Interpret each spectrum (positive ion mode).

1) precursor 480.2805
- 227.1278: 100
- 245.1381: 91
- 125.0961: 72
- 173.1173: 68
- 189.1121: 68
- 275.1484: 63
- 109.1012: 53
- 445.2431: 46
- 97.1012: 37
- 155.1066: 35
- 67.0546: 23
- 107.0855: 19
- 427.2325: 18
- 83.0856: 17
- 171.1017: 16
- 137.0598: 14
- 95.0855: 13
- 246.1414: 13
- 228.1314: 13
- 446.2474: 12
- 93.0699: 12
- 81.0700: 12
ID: Tentative composition C22H42NO10+. Eluted at 2.9 min.
Fragment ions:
- 445.2431 = C22H37O9+
- 427.2325 = C22H35O8+
- 275.1484 = C13H23O6+
- 245.1381 = C12H21O5+
- 227.1278 = C12H19O4+
- 189.1121 = C9H17O4+
- 173.1173 = C9H17O3+
- 171.1017 = C9H15O3+
- 155.1066 = C9H15O2+
- 137.0598 = C8H9O2+
- 109.1012 = C8H13+
- 107.0855 = C8H11+
- 97.1012 = C7H13+
- 95.0855 = C7H11+
- 93.0699 = C7H9+
- 83.0856 = C6H11+
- 81.0700 = C6H9+
- 67.0546 = C5H7+

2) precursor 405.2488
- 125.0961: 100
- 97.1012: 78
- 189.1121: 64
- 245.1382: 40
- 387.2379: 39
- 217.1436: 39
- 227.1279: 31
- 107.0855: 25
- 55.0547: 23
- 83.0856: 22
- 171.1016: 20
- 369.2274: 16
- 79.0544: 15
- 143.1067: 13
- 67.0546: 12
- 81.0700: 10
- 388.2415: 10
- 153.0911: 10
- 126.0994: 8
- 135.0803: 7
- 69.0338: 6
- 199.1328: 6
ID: Tentative composition C20H37O8+. Eluted at 2.9 min.
Fragment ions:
- 387.2379 = C20H35O7+
- 369.2274 = C20H33O6+
- 245.1382 = C12H21O5+
- 227.1279 = C12H19O4+
- 217.1436 = C11H21O4+
- 199.1328 = C11H19O3+
- 189.1121 = C9H17O4+
- 171.1016 = C9H15O3+
- 153.0911 = C9H13O2+
- 143.1067 = C8H15O2+
- 107.0855 = C8H11+
- 97.1012 = C7H13+
- 83.0856 = C6H11+
- 81.0700 = C6H9+
- 79.0544 = C6H7+
- 69.0338 = C4H5O+
- 67.0546 = C5H7+
- 55.0547 = C4H7+

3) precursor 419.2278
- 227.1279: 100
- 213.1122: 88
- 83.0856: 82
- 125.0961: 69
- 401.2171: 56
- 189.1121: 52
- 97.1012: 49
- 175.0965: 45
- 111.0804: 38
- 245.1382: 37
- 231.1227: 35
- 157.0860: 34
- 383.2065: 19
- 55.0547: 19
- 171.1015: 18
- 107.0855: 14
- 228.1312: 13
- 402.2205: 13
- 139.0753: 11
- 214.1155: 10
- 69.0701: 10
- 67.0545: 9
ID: Tentative composition C20H35O9+. Eluted at 2.9 min.
Fragment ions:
- 401.2171 = C20H33O8+
- 383.2065 = C20H31O7+
- 245.1382 = C12H21O5+
- 231.1227 = C11H19O5+
- 227.1279 = C12H19O4+
- 213.1122 = C11H17O4+
- 189.1121 = C9H17O4+
- 175.0965 = C8H15O4+
- 171.1015 = C9H15O3+
- 157.0860 = C8H13O3+
- 139.0753 = C8H11O2+
- 111.0804 = C7H11O+
- 107.0855 = C8H11+
- 97.1012 = C7H13+
- 83.0856 = C6H11+
- 69.0701 = C5H9+
- 67.0545 = C5H7+
- 55.0547 = C4H7+

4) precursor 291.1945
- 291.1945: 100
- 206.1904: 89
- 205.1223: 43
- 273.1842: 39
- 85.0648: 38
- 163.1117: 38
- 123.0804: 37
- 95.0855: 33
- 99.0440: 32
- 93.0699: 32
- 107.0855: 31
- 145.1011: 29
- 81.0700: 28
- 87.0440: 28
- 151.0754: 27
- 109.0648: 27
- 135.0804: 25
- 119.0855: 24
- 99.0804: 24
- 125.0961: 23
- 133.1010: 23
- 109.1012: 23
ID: Ion formula C18H27O3+; adduct and structure open. Eluted at 2.9 min.
Fragment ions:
- 291.1945 = C18H27O3+ precursor
- 273.1842 = C18H25O2+
- 205.1223 = C13H17O2+
- 163.1117 = C11H15O+
- 151.0754 = C9H11O2+
- 145.1011 = C11H13+
- 133.1010 = C10H13+
- 119.0855 = C9H11+
- 109.1012 = C8H13+
- 109.0648 = C7H9O+
- 107.0855 = C8H11+
- 99.0804 = C6H11O+
- 99.0440 = C5H7O2+
- 95.0855 = C7H11+
- 93.0699 = C7H9+
- 87.0440 = C4H7O2+
- 85.0648 = C5H9O+
- 81.0700 = C6H9+

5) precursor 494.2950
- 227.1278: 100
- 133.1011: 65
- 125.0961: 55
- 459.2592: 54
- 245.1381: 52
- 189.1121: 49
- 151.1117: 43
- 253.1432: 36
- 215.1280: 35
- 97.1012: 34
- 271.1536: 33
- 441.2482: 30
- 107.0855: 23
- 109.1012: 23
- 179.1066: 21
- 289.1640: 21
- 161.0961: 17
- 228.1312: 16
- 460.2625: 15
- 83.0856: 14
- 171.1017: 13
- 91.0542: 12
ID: Tentative composition C23H44NO10+. Eluted at 2.9 min.
Fragment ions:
- 459.2592 = C23H39O9+
- 441.2482 = C23H37O8+
- 289.1640 = C14H25O6+
- 271.1536 = C14H23O5+
- 253.1432 = C14H21O4+
- 245.1381 = C12H21O5+
- 227.1278 = C12H19O4+
- 215.1280 = C11H19O4+
- 189.1121 = C9H17O4+
- 179.1066 = C11H15O2+
- 171.1017 = C9H15O3+
- 161.0961 = C11H13O+
- 151.1117 = C10H15O+
- 133.1011 = C10H13+
- 109.1012 = C8H13+
- 107.0855 = C8H11+
- 97.1012 = C7H13+
- 91.0542 = C7H7+
- 83.0856 = C6H11+

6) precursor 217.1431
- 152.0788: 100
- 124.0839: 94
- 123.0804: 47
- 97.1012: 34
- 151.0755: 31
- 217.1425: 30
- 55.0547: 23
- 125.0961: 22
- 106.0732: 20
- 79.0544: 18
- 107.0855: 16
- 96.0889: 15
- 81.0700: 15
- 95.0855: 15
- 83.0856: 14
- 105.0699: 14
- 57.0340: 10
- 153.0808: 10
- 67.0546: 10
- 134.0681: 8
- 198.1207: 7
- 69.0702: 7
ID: Tentative composition C11H21O4+. Possibly formed in the source. Eluted at 2.9 min.
Fragment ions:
- 217.1425 = C11H21O4+ precursor
- 151.0755 = C9H11O2+
- 107.0855 = C8H11+
- 105.0699 = C8H9+
- 97.1012 = C7H13+
- 95.0855 = C7H11+
- 83.0856 = C6H11+
- 81.0700 = C6H9+
- 79.0544 = C6H7+
- 69.0702 = C5H9+
- 67.0546 = C5H7+
- 57.0340 = C3H5O+
- 55.0547 = C4H7+

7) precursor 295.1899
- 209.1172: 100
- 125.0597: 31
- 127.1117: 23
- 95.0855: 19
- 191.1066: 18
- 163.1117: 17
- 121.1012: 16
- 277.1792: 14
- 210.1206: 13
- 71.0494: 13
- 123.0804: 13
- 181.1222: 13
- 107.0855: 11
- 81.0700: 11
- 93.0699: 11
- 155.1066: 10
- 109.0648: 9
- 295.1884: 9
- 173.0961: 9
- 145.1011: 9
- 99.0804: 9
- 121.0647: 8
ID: C17H27O4+; most likely C17H26O4 as [M+H]+. No structure assigned. Eluted at 2.8 min.
Fragment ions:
- 295.1884 = C17H27O4+ precursor
- 277.1792 = C17H25O3+
- 209.1172 = C12H17O3+
- 191.1066 = C12H15O2+
- 181.1222 = C11H17O2+
- 163.1117 = C11H15O+
- 155.1066 = C9H15O2+
- 145.1011 = C11H13+
- 127.1117 = C8H15O+
- 125.0597 = C7H9O2+
- 121.0647 = C8H9O+
- 109.0648 = C7H9O+
- 107.0855 = C8H11+
- 99.0804 = C6H11O+
- 95.0855 = C7H11+
- 93.0699 = C7H9+
- 81.0700 = C6H9+
- 71.0494 = C4H7O+

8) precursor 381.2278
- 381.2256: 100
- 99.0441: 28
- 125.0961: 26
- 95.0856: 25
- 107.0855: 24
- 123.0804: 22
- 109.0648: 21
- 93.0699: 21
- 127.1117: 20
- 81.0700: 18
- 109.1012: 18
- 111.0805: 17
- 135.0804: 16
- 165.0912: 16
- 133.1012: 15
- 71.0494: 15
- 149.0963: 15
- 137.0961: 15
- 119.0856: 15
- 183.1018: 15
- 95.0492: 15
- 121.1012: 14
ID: Tentative composition C21H33O6+. Eluted at 2.8 min.
Fragment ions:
- 381.2256 = C21H33O6+ precursor
- 183.1018 = C10H15O3+
- 165.0912 = C10H13O2+
- 149.0963 = C10H13O+
- 137.0961 = C9H13O+
- 133.1012 = C10H13+
- 127.1117 = C8H15O+
- 119.0856 = C9H11+
- 111.0805 = C7H11O+
- 109.1012 = C8H13+
- 109.0648 = C7H9O+
- 107.0855 = C8H11+
- 99.0441 = C5H7O2+
- 95.0856 = C7H11+
- 95.0492 = C6H7O+
- 93.0699 = C7H9+
- 81.0700 = C6H9+
- 71.0494 = C4H7O+

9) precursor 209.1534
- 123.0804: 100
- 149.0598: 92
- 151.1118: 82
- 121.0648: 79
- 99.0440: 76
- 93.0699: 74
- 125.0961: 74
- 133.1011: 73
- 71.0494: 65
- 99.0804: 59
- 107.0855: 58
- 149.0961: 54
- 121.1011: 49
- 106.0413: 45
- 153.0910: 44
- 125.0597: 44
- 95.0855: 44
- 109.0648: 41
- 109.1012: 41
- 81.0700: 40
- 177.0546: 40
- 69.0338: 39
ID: C13H21O2+; most likely C13H20O2 as [M+H]+. No structure assigned. Eluted at 2.8 min.
Fragment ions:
- 153.0910 = C9H13O2+
- 151.1118 = C10H15O+
- 149.0961 = C10H13O+
- 133.1011 = C10H13+
- 125.0597 = C7H9O2+
- 121.0648 = C8H9O+
- 109.1012 = C8H13+
- 109.0648 = C7H9O+
- 107.0855 = C8H11+
- 106.0413 = C7H6O+•
- 99.0804 = C6H11O+
- 99.0440 = C5H7O2+
- 95.0855 = C7H11+
- 93.0699 = C7H9+
- 81.0700 = C6H9+
- 71.0494 = C4H7O+
- 69.0338 = C4H5O+

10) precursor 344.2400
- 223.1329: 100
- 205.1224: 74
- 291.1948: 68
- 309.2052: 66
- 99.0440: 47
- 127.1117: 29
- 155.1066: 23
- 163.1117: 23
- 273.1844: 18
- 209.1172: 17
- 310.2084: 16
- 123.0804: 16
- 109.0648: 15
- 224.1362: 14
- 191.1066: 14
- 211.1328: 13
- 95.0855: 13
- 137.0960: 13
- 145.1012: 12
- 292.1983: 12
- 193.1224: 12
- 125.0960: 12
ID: Tentative composition C18H34NO5+. A better scan would help confirm this. Eluted at 2.9 min.
Fragment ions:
- 309.2052 = C18H29O4+
- 291.1948 = C18H27O3+
- 273.1844 = C18H25O2+
- 211.1328 = C12H19O3+
- 163.1117 = C11H15O+
- 155.1066 = C9H15O2+
- 145.1012 = C11H13+
- 137.0960 = C9H13O+
- 127.1117 = C8H15O+
- 109.0648 = C7H9O+
- 99.0440 = C5H7O2+
- 95.0855 = C7H11+

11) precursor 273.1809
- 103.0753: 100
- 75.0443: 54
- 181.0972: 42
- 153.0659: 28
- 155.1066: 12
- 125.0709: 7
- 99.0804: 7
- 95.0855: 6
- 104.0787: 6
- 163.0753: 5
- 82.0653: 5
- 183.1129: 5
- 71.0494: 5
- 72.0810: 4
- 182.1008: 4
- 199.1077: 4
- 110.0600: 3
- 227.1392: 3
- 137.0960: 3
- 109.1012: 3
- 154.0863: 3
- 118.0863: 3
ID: Small ions: 95.0855 C7H11+, 82.0653 C5H8N+, 75.0443 C3H7O2+. No formula scored well. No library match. Eluted at 2.9 min.

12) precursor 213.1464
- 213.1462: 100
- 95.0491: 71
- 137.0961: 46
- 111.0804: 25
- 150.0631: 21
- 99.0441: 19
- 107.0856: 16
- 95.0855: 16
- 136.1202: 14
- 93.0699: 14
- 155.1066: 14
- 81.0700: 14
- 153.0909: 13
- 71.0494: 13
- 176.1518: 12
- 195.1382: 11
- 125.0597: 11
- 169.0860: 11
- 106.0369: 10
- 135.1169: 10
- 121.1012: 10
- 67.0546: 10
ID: Tentative composition C10H22NaO3+. This ion alone may not settle the call. Eluted at 2.8 min.

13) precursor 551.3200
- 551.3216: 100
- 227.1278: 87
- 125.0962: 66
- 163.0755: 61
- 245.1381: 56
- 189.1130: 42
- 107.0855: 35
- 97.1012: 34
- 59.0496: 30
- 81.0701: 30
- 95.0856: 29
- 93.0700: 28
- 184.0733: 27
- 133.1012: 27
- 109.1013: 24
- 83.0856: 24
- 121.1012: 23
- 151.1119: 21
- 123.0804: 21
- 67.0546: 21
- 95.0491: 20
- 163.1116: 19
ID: Small ions: 133.1012 C10H13+, 109.1013 C8H13+, 107.0855 C8H11+, 97.1012 C7H13+, 95.0856 C7H11+, 93.0700 C7H9+, 83.0856 C6H11+, 81.0701 C6H9+, 67.0546 C5H7+, 59.0496 C3H7O+. Candidate ion formulas, none certain: C30H47O9+ (100% of fragment height). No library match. Eluted at 2.9 min.

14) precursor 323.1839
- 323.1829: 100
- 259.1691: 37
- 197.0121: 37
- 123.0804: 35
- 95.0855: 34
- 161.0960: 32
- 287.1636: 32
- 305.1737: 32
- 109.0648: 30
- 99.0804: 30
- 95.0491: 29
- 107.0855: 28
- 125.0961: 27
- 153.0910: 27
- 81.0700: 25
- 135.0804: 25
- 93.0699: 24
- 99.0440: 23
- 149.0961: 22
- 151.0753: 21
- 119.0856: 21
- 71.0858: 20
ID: Ion formula C18H27O5+; adduct and structure open. A better scan would help confirm this. Eluted at 2.9 min.
Fragment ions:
- 323.1829 = C18H27O5+ precursor
- 305.1737 = C18H25O4+
- 287.1636 = C18H23O3+
- 259.1691 = C17H23O2+
- 161.0960 = C11H13O+
- 153.0910 = C9H13O2+
- 151.0753 = C9H11O2+
- 149.0961 = C10H13O+
- 119.0856 = C9H11+
- 109.0648 = C7H9O+
- 107.0855 = C8H11+
- 99.0804 = C6H11O+
- 99.0440 = C5H7O2+
- 95.0855 = C7H11+
- 95.0491 = C6H7O+
- 93.0699 = C7H9+
- 81.0700 = C6H9+
- 71.0858 = C5H11+

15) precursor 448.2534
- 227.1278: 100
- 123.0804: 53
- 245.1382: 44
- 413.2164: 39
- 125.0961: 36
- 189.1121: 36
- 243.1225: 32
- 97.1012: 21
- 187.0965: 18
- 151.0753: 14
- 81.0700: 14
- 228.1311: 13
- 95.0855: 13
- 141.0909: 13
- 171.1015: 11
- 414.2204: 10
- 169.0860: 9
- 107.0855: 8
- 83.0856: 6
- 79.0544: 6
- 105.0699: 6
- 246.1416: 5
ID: Tentative composition C21H38NO9+. Eluted at 2.8 min.
Fragment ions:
- 413.2164 = C21H33O8+
- 245.1382 = C12H21O5+
- 243.1225 = C12H19O5+
- 227.1278 = C12H19O4+
- 189.1121 = C9H17O4+
- 187.0965 = C9H15O4+
- 171.1015 = C9H15O3+
- 169.0860 = C9H13O3+
- 151.0753 = C9H11O2+
- 141.0909 = C8H13O2+
- 107.0855 = C8H11+
- 105.0699 = C8H9+
- 97.1012 = C7H13+
- 95.0855 = C7H11+
- 83.0856 = C6H11+
- 81.0700 = C6H9+
- 79.0544 = C6H7+

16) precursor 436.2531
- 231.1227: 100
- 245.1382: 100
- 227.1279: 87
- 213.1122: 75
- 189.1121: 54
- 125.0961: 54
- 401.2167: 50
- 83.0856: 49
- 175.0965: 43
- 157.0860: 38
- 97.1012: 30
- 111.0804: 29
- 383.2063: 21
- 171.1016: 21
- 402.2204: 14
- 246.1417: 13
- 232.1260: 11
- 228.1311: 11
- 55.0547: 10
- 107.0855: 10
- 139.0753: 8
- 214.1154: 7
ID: Tentative composition C20H38NO9+. Eluted at 2.8 min.
Fragment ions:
- 401.2167 = C20H33O8+
- 383.2063 = C20H31O7+
- 245.1382 = C12H21O5+
- 231.1227 = C11H19O5+
- 227.1279 = C12H19O4+
- 213.1122 = C11H17O4+
- 189.1121 = C9H17O4+
- 175.0965 = C8H15O4+
- 171.1016 = C9H15O3+
- 157.0860 = C8H13O3+
- 139.0753 = C8H11O2+
- 111.0804 = C7H11O+
- 107.0855 = C8H11+
- 97.1012 = C7H13+
- 83.0856 = C6H11+
- 55.0547 = C4H7+

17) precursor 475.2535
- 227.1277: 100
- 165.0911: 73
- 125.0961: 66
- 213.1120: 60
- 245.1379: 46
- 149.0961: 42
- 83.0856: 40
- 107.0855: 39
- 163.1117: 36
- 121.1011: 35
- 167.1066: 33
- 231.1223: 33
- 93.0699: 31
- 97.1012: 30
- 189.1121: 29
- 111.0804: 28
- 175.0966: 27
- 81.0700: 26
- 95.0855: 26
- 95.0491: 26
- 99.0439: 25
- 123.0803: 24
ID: Tentative composition C23H39O10+. This ion alone may not settle the call. Eluted at 2.8 min.
Fragment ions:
- 245.1379 = C12H21O5+
- 231.1223 = C11H19O5+
- 227.1277 = C12H19O4+
- 213.1120 = C11H17O4+
- 189.1121 = C9H17O4+
- 175.0966 = C8H15O4+
- 167.1066 = C10H15O2+
- 165.0911 = C10H13O2+
- 163.1117 = C11H15O+
- 149.0961 = C10H13O+
- 111.0804 = C7H11O+
- 107.0855 = C8H11+
- 99.0439 = C5H7O2+
- 97.1012 = C7H13+
- 95.0855 = C7H11+
- 95.0491 = C6H7O+
- 93.0699 = C7H9+
- 83.0856 = C6H11+
- 81.0700 = C6H9+

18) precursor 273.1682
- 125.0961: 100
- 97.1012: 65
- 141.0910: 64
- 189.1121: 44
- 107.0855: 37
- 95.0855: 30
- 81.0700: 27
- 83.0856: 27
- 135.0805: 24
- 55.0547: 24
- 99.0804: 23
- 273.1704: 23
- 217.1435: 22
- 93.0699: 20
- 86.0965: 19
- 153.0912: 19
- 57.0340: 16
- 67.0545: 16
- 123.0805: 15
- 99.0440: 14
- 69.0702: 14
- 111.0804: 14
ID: Small ions: 107.0855 C8H11+, 97.1012 C7H13+, 95.0855 C7H11+, 93.0699 C7H9+, 86.0965 C5H12N+, 83.0856 C6H11+, 81.0700 C6H9+, 69.0702 C5H9+, 67.0545 C5H7+, 57.0340 C3H5O+, 55.0547 C4H7+. Possible markers: 86.0965 (leucine or isoleucine immonium). No formula scored well. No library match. Eluted at 2.9 min.

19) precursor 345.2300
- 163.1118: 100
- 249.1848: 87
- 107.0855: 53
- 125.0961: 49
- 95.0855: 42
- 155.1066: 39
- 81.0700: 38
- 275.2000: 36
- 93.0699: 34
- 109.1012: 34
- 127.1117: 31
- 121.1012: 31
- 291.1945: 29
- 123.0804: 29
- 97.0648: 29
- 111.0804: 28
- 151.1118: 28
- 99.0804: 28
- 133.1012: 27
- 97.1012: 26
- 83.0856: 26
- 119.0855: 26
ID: Tentative composition C18H33O6+. This ion alone may not settle the call. Eluted at 2.8 min.
Fragment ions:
- 291.1945 = C18H27O3+
- 249.1848 = C16H25O2+
- 163.1118 = C11H15O+
- 155.1066 = C9H15O2+
- 151.1118 = C10H15O+
- 133.1012 = C10H13+
- 127.1117 = C8H15O+
- 119.0855 = C9H11+
- 111.0804 = C7H11O+
- 109.1012 = C8H13+
- 107.0855 = C8H11+
- 99.0804 = C6H11O+
- 97.1012 = C7H13+
- 97.0648 = C6H9O+
- 95.0855 = C7H11+
- 93.0699 = C7H9+
- 83.0856 = C6H11+
- 81.0700 = C6H9+

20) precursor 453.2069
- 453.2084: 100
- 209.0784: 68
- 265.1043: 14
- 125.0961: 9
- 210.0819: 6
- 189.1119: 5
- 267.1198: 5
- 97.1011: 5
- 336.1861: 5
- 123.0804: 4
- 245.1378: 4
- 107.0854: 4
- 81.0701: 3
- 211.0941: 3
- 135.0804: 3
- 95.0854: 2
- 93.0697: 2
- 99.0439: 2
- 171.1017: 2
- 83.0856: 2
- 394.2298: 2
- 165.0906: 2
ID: C21H34NaO9+; most likely C21H34O9 as [M+Na]+. No structure assigned. Eluted at 2.9 min.
Fragment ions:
- 453.2084 = C21H34NaO9+ precursor
- 267.1198 = C12H20NaO5+
- 265.1043 = C12H18NaO5+
- 211.0941 = C9H16NaO4+
- 209.0784 = C9H14NaO4+
- 189.1119 = C9H17O4+
- 107.0854 = C8H11+
- 97.1011 = C7H13+
- 81.0701 = C6H9+

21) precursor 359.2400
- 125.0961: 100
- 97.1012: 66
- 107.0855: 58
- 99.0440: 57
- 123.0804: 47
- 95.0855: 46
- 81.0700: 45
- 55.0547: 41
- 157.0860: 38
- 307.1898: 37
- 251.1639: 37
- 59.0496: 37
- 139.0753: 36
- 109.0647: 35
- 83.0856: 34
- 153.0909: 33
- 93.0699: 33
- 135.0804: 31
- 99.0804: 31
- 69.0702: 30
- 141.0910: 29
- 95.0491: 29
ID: Tentative composition C19H35O6+. A better scan would help confirm this. Eluted at 2.8 min.
Fragment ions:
- 307.1898 = C18H27O4+
- 157.0860 = C8H13O3+
- 153.0909 = C9H13O2+
- 141.0910 = C8H13O2+
- 139.0753 = C8H11O2+
- 109.0647 = C7H9O+
- 107.0855 = C8H11+
- 99.0804 = C6H11O+
- 99.0440 = C5H7O2+
- 97.1012 = C7H13+
- 95.0855 = C7H11+
- 95.0491 = C6H7O+
- 93.0699 = C7H9+
- 83.0856 = C6H11+
- 81.0700 = C6H9+
- 69.0702 = C5H9+
- 59.0496 = C3H7O+
- 55.0547 = C4H7+

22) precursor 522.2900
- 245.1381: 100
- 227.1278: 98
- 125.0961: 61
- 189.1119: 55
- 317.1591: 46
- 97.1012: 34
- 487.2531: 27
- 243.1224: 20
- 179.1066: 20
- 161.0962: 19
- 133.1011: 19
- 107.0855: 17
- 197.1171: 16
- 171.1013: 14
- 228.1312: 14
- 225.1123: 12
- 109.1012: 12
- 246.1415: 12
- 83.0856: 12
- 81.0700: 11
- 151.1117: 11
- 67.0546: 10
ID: Tentative composition C24H44NO11+. Eluted at 2.9 min.
Fragment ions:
- 487.2531 = C24H39O10+
- 317.1591 = C15H25O7+
- 245.1381 = C12H21O5+
- 243.1224 = C12H19O5+
- 227.1278 = C12H19O4+
- 225.1123 = C12H17O4+
- 197.1171 = C11H17O3+
- 189.1119 = C9H17O4+
- 179.1066 = C11H15O2+
- 171.1013 = C9H15O3+
- 161.0962 = C11H13O+
- 151.1117 = C10H15O+
- 133.1011 = C10H13+
- 109.1012 = C8H13+
- 107.0855 = C8H11+
- 97.1012 = C7H13+
- 83.0856 = C6H11+
- 81.0700 = C6H9+
- 67.0546 = C5H7+

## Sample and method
Source: Homo sapiens
Instrument: Q Exactive
Method: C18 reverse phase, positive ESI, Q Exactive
Time: day 2
Extract: ethanol-water (9:1)
Material: oral cavity swab
